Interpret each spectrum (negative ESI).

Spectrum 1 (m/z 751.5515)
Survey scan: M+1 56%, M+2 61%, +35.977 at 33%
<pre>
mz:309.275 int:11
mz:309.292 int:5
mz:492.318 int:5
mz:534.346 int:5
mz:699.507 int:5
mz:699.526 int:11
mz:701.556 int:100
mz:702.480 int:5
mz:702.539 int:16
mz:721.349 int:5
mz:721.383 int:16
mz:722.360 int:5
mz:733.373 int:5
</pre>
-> Probably SM 35:1;O2, C40H81N2O6P, as [M+Cl]-. Another ion of the same compound would help confirm this. (p = 0.73). Retention time: 173 s.
Peak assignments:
  m/z 699.526 C36H77ClN2O6P-
  m/z 534.346 C28H54ClNO4P-
  m/z 309.292 C19H37N2O-

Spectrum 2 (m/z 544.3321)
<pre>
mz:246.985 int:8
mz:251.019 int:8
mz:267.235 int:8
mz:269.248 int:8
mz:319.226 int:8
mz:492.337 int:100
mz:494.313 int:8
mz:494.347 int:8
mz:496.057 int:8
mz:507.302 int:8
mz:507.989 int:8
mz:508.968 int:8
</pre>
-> Ranked ion formulas (unconfirmed): C28H50NO7S- (80% of fragment height). The first would be C28H51NO7S as [M-H]-. Under C28H50NO7S-: peaks explained: 494.347 C28H48NO6-, 319.226 C20H31O3-, 269.248 C17H33O2-, 267.235 C17H31O2-. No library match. The spectrum may be mixed. Retention time: 173 s.

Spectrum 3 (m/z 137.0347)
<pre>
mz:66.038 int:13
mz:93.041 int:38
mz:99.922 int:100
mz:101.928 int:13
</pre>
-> Best ion formula, uncertain: C6H5N2O2-. Possibly formed in the source. Much of the strong signal is not assigned to this ion. The spectrum may be mixed. Retention time: 173 s.

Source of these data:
Organism: Homo sapiens
Mass spectrometer: ABI Sciex 6600 TripleTOF
Genotype: wild type
Material: Cultured cells
Strain: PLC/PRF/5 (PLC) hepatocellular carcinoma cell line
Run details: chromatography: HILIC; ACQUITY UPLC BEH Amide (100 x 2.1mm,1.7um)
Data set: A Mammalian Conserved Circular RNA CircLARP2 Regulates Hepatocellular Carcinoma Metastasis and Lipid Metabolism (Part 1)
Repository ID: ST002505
